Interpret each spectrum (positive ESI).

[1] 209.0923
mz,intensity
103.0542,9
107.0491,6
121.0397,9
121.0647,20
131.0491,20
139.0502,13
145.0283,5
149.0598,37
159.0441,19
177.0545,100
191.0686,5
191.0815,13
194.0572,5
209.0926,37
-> The ion is C10H13N2O3+. tR 28 s.

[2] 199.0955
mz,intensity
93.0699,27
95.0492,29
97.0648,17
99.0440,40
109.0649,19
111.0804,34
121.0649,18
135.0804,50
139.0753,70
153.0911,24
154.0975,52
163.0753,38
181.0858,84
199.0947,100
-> Losses from the precursor: H2O to 181.0858, 2 H2O to 163.0753, CH2O2 to 153.0911, C2H4O2 to 139.0753. Small ions: 154.0975 C7H12N3O+, 121.0649 C8H9O+, 111.0804 C7H11O+, 109.0649 C7H9O+, 99.0440 C5H7O2+, 97.0648 C6H9O+, 95.0492 C6H7O+, 93.0699 C7H9+. tR 39 s.

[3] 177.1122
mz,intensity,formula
81.0700,10,C6H9+ (C2H8O4 lost)
91.0542,12,C7H7+ (CH10O4 lost)
93.0699,11,C7H9+ (CH8O4 lost)
95.0855,9,C7H11+ (CH6O4 lost)
97.0648,100,C6H9O+ (C2H8O3 lost)
105.0699,9,C8H9+ (H8O4 lost)
121.0644,16,
123.0805,9,
131.0855,17,
135.0806,13,
141.0908,57,C8H13O2+ (2 H2O lost)
149.0600,12,
149.0959,16,
159.0802,13,
-> Likely formula C8H16O4 ([M+H]+, ion C8H17O4+). tR 40 s.

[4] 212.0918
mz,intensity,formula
74.9999,6,
120.0807,5,C8H10N+ (C2H4O4 lost)
140.0342,26,C6H6NO3+ (C4H8O lost)
152.0701,6,C8H10NO2+ (C2H4O2 lost)
164.1073,7,
166.0861,12,C9H12NO2+ (CH2O2 lost)
166.1125,10,
168.0656,5,C8H10NO3+ (C2H4O lost)
184.0251,14,
184.0604,100,C8H10NO4+ (C2H4 lost)
194.0445,4,
194.0805,11,C10H12NO3+ (H2O lost)
194.1169,10,
212.0924,97,precursor
-> Best ion formula, uncertain: C10H14NO4+. tR 33 s.

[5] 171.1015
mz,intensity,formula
79.0543,9,C6H7+ (C3H8O3 lost)
83.0493,10,C5H7O+ (C4H8O2 lost)
88.0757,8,
97.0649,10,C6H9O+ (C3H6O2 lost)
107.0855,10,C8H11+ (CH2O2 + H2O lost)
111.0440,66,C6H7O2+ (C3H8O lost)
111.0804,31,C7H11O+ (C2H4O2 lost)
125.0598,19,C7H9O2+ (C2H6O lost)
125.0963,16,
135.0441,14,
139.0389,100,
153.0549,19,
153.0910,19,C9H13O2+ (H2O lost)
171.1012,10,precursor
-> Likely formula C9H14O3 ([M+H]+, ion C9H15O3+). tR 38 s.

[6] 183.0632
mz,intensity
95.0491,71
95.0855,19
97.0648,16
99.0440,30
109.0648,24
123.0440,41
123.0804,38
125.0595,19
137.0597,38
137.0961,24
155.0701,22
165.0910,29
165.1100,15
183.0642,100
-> Small ions: 155.0701 C8H11O3+, 125.0595 C7H9O2+, 123.0440 C7H7O2+, 109.0648 C7H9O+, 99.0440 C5H7O2+, 97.0648 C6H9O+, 95.0855 C7H11+, 95.0491 C6H7O+. tR 38 s.

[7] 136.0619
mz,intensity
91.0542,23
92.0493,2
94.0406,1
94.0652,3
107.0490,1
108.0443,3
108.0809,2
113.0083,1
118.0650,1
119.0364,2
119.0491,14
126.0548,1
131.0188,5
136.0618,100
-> The ion is C5H6N5+. tR 26 s.

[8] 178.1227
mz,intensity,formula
91.0542,4,C7H7+ (C4H9NO lost)
118.0648,1,C8H8N+ (C3H8O lost)
119.0492,12,C8H7O+ (C3H9N lost)
120.0806,2,C8H10N+ (C3H6O lost)
132.0806,3,C9H10N+ (C2H6O lost)
134.0963,4,C9H12N+ (C2H4O lost)
136.0754,2,C8H10NO+ (C3H6 lost)
146.0602,2,
150.0912,2,C9H12NO+ (C2H4 lost)
154.9321,1,
160.0755,3,
160.1118,2,C11H14N+ (H2O lost)
172.9413,4,
178.1225,100,precursor
-> The ion is C11H16NO+. A better scan would help confirm this. tR 36 s.
Ranked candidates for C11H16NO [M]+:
0.11 [(E)-2-(4-hydroxyphenyl)ethenyl]-trimethylazanium, C[N+](C)(C)C=Cc1ccc(O)cc1
0.09 trimethyl(phenacyl)azanium, C[N+](C)(C)CC(=O)c1ccccc1
0.05 trimethyl-(4-methylbenzoyl)azanium, Cc1ccc(C(=O)[N+](C)(C)C)cc1
0.05 (2-formylphenyl)methyl-trimethylazanium, C[N+](C)(C)Cc1ccccc1C=O
0.70 not listed

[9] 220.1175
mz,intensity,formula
85.0651,8,C5H9O+
90.0549,33,C3H8NO2+
95.0603,13,
116.0349,7,C4H6NO3+
124.0760,7,C7H10NO+ (C2H8O4 lost)
130.1226,100,C7H16NO+ (C2H2O4 lost)
160.0751,12,
160.1117,13,
162.0920,7,
174.1489,22,
176.1186,12,
184.0974,10,C9H14NO3+ (2 H2O lost)
202.1072,13,C9H16NO4+ (H2O lost)
202.1236,28,
-> Tentatively pantothenic acid, CC(C)(CO)C(O)C(=O)NCCC(=O)O (C9H17NO5, [M+H]+). A better scan would help confirm this. tR 37 s.
Ranked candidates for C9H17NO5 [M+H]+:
0.61 pantothenic acid, CC(C)(CO)C(O)C(=O)NCCC(=O)O
0.39 not listed

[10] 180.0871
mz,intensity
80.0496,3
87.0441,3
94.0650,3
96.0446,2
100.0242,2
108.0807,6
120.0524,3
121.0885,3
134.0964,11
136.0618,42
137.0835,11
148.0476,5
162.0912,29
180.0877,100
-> Best ion formula, uncertain: C7H10N5O+. tR 27 s.

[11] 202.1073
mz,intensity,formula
86.0601,66,C4H8NO+
87.0442,13,C4H7O2+ (*CCCC(=O)O)
98.0599,5,C5H8NO+
99.0441,100,C5H7O2+ (*C(=O)CCC(C)=O)
100.0758,7,C5H10NO+
104.0706,19,C4H10NO2+ (*NCCCC(=O)O)
112.0755,4,
114.0912,4,C6H12NO+ (C3H4O3 lost)
138.0914,4,C8H12NO+ (CH2O2 + H2O lost)
156.1383,64,
166.0866,6,C9H12NO2+ (2 H2O lost)
167.0703,18,C9H11O3+ (H2O + NH3 lost)
184.0965,11,C9H14NO3+ (H2O lost)
202.1072,13,precursor
-> Likely 4-(4-oxopentanoylamino)butanoic acid, CC(=O)CCC(=O)NCCCC(=O)O (C9H15NO4, [M+H]+). Likely class: Carboxylic acids and derivatives. tR 41 s.
Ranked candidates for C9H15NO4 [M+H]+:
0.75 4-(4-oxopentanoylamino)butanoic acid, CC(=O)CCC(=O)NCCCC(=O)O
0.25 not listed

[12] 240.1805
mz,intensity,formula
87.0441,100,C4H7O2+
89.0597,41,C4H9O2+
131.0703,14,C6H11O3+
133.0858,26,
178.1226,12,
194.0809,20,
195.1226,75,C8H19O5+ (C2H7N lost)
196.0970,16,
196.1329,14,
204.1019,15,
208.1335,12,
209.1411,14,
212.0922,12,
222.1122,48,
-> Best ion formula, uncertain: C10H26NO5+. tR 34 s.
Ranked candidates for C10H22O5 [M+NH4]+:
0.27 3,6,9,12-Tetraoxatetradecan-1-ol, CCOCCOCCOCCOCCO
0.73 not listed

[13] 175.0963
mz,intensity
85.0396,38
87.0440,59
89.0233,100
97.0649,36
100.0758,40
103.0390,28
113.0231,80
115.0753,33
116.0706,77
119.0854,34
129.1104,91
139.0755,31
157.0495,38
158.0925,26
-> Losses from the precursor: 2 H2O to 139.0755, C2H4O2 to 115.0753. Small ions: 158.0925 C6H12N3O2+, 116.0706 C5H10NO2+, 115.0753 C6H11O2+, 103.0390 C4H7O3+, 100.0758 C5H10NO+, 97.0649 C6H9O+, 89.0233 C3H5O3+, 87.0440 C4H7O2+. tR 31 s.

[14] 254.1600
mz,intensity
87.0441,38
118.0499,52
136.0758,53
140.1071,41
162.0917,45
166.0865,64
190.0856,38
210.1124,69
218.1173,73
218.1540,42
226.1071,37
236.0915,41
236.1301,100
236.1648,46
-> No annotation. tR 35 s.

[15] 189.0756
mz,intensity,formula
99.0440,100,C5H7O2+ (C3H6O3 lost)
101.0233,4,C4H5O3+ (C4H8O2 lost)
145.0495,22,C6H9O4+ (C2H4O lost)
189.0757,23,precursor
-> Best ion formula, uncertain: C8H13O5+. tR 33 s.
Ranked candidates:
0.30 1,4,7-trioxacycloundecane-8,11-dione, O=C1CCC(=O)OCCOCCO1 as [M+H]+
0.09 bis(2-hydroxyethyl) butanedioate, O=C(CCC(=O)OCCO)OCCO as [M+H-H2O]+
0.61 not listed

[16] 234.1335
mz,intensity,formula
76.0398,10,C2H6NO2+
98.0964,12,C6H12N+
130.0863,6,C6H12NO2+
142.0864,8,C7H12NO2+ (C3H8O3 lost)
144.1019,100,C7H14NO2+ (C3H6O3 lost)
162.1033,6,
188.0824,6,
188.1279,6,C9H18NO3+ (CH2O2 lost)
190.0983,5,
190.1225,5,
216.1036,7,
216.1215,7,
216.1396,24,
216.1569,5,
-> Likely formula C10H19NO5 ([M+H]+, ion C10H20NO5+). Likely class: Carboxylic acids and derivatives. A better scan would help confirm this. tR 37 s.
Ranked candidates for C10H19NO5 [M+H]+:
0.19 CC(C)CC(NC(C(=O)O)C(C)O)C(=O)O
0.81 not listed

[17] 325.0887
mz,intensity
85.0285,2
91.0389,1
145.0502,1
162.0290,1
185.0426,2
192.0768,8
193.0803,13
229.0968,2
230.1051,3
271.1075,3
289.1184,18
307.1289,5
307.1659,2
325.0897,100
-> Best ion formula, uncertain: C13H18NaO8+. tR 29 s.

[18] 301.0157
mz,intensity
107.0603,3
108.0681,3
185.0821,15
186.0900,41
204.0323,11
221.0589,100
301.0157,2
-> Losses from the precursor: SO3 to 221.0589. Formula candidates: C10H10ClN4O3S+, score 0.40. tR 40 s.

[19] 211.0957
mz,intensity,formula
93.0698,3,
95.0493,3,
99.0441,3,
109.0648,2,
121.0647,5,C8H9O+ (C3H6O3 lost)
123.0439,3,
137.0598,2,
149.0597,10,C9H9O2+ (C2H6O2 lost)
151.0756,2,
166.0624,2,
167.0703,100,C9H11O3+ (C2H4O lost)
181.0858,10,C10H13O3+ (CH2O lost)
193.0850,5,C11H13O3+ (H2O lost)
211.0945,19,precursor
-> Best ion formula, uncertain: C11H15O4+. A better scan would help confirm this. tR 42 s.

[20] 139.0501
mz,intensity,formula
79.0544,5,
83.0493,6,C5H7O+ (CN2O lost)
83.0856,3,
91.0542,3,
93.0447,6,C5H5N2+ (CH2O2 lost)
93.0699,11,
95.0491,7,
95.0603,4,
97.0648,27,
111.0440,7,
111.0804,15,
121.0396,100,C6H5N2O+ (H2O lost)
121.0641,5,
139.0502,35,precursor
-> Tentatively Urocanic acid, O=C(O)C=Cc1cnc[nH]1 or a related isomer (C6H6N2O2, [M+H]+). tR 29 s.
Ranked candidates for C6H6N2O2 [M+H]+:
0.32 Urocanic acid, O=C(O)C=Cc1cnc[nH]1
0.68 not listed

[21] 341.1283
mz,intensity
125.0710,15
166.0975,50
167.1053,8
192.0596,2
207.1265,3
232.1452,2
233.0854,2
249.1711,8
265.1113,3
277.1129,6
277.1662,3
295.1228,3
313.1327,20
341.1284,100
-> Losses from the precursor: CO to 313.1327, CH2O2 + H2O to 277.1129. Small ions: 166.0975 C8H12N3O+, 125.0710 C6H9N2O+. Formula candidates: C14H21N4O4S+, score 0.36. tR 28 s.

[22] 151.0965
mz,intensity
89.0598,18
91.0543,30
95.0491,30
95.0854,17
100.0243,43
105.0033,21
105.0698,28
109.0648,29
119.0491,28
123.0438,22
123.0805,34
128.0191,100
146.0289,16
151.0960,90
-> Best ion formula, uncertain: C6H15O4+. Some main peaks are unassigned, so the spectrum may be mixed. tR 26 s.

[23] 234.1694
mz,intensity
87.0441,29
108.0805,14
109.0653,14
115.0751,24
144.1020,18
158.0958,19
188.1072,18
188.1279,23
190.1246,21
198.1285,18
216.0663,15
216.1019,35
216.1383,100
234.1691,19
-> Best ion formula, uncertain: C11H24NO4+. A better scan would help confirm this. tR 35 s.

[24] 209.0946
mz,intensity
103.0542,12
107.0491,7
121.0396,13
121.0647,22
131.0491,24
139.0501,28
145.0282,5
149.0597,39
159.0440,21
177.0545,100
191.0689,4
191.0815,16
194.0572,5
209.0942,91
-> Small ions: 121.0647 C8H9O+, 107.0491 C7H7O+, 103.0542 C8H7+. tR 27 s.

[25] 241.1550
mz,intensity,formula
84.0809,2,C5H10N+
95.0603,1,C5H7N2+
121.0396,4,C6H5N2O+
128.1071,2,C7H14NO+
139.0502,24,C6H7N2O2+
141.0658,3,C6H9N2O2+
144.1018,1,
163.1227,1,
182.0531,1,
196.0965,2,C10H14NO3+ (C2H7N lost)
205.1337,4,C12H17N2O+ (2 H2O lost)
209.0920,11,
223.1441,4,C12H19N2O2+ (H2O lost)
241.1546,100,precursor
-> Likely formula C12H20N2O3 ([M+H]+, ion C12H21N2O3+). tR 29 s.

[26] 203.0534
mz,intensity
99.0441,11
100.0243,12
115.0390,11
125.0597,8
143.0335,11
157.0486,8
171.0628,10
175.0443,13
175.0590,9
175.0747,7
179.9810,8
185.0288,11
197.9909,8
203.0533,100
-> Losses from the precursor: CO to 175.0590, CH2O2 to 157.0486. Small ions: 125.0597 C7H9O2+, 115.0390 C5H7O3+, 99.0441 C5H7O2+. tR 31 s.

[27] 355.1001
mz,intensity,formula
185.0420,7,C6H10NaO5+
189.8643,6,
192.0396,21,C8H9NaO4+•
193.0471,14,C8H10NaO4+
324.0806,8,C13H17NaO8+•
330.1401,6,
355.0998,100,precursor
-> Tentatively Leonuriside A, COc1cc(O)cc(OC)c1OC1OC(CO)C(O)C(O)C1O or a related isomer (C14H20O9, [M+Na]+). Likely class: Organooxygen compounds. tR 37 s.
Ranked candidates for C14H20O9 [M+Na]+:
0.32 Leonuriside A, COc1cc(O)cc(OC)c1OC1OC(CO)C(O)C(O)C1O
0.16 Koaburaside, COc1cc(OC2OC(CO)C(O)C(O)C2O)cc(OC)c1O
0.52 not listed

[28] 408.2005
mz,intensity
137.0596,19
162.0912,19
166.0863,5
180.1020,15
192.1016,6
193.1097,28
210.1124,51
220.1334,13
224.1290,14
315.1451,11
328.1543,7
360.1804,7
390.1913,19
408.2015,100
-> Formula candidates: C21H30NO7+, score 0.87. Top candidate: [M+H]+ of C21H29NO7. Assuming C21H30NO7+: assigned ions: 390.1913 C21H28NO6+, 360.1804 C20H26NO5+, 328.1543 C19H22NO4+, 315.1451 C15H23O7+, 224.1290 C12H18NO3+, 220.1334 C13H18NO2+, 210.1124 C11H16NO3+, 192.1016 C11H14NO2+, 180.1020 C10H14NO2+, 166.0863 C9H12NO2+, 162.0912 C10H12NO+, 137.0596 C8H9O2+. tR 33 s.

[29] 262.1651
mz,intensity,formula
86.0600,100,C4H8NO+
86.0962,24,C5H12N+
87.0442,35,C4H7O2+
97.0285,31,C5H5O2+
99.0440,50,C5H7O2+
104.1073,36,C5H14NO+
111.0804,34,C7H11O+
113.0340,46,
116.0341,26,C4H6NO3+
152.0705,54,
218.0682,34,
218.1292,30,
244.0936,52,
244.1350,32,
-> Likely formula C12H23NO5 ([M+H]+, ion C12H24NO5+). A better scan would help confirm this. tR 37 s.

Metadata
Organism listed for the study: Homo sapiens
Acquired on: Q Exactive
Preparation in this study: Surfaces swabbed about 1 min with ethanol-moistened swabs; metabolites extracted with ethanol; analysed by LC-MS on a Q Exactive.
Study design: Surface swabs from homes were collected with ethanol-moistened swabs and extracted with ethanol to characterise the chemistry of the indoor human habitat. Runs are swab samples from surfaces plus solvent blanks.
Setting: house
Material: surface swab
Extract: ethanol
Project: Homechem LCMS data
